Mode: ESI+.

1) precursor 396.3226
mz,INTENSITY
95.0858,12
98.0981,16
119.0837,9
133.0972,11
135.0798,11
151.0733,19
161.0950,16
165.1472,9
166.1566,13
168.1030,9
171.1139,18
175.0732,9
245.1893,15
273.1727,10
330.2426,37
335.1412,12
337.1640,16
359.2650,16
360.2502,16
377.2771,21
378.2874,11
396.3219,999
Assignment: Low-mass fragments fit 95.0858 C7H11+. RT 322 s.

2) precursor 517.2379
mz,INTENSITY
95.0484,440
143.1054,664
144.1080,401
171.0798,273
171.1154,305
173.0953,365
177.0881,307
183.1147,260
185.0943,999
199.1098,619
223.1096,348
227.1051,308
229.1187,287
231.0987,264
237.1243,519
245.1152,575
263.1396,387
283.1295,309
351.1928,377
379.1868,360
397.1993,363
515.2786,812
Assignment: No annotation. RT 324 s.

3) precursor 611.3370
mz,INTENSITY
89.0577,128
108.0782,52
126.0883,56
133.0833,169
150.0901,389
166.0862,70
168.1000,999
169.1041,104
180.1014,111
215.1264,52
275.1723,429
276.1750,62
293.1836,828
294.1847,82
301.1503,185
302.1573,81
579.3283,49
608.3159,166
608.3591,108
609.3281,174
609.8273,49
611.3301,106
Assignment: Ion formula probably C28H47N6O9+. This spectrum alone may not be enough to confirm it. (p = 0.51). RT 323 s.
Annotated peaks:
275.1723 C11H23N4O4+
180.1014 C10H14NO2+
168.1000 C7H12N4O+•
166.0862 C9H12NO2+

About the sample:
Sample origin: Homo sapiens
Mass spectrometer: maXis
Study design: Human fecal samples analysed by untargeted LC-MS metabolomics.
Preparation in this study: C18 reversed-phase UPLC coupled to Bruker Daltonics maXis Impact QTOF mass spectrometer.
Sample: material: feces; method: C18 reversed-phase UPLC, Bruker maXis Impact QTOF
Study: ONR - Human- QTOF
MassIVE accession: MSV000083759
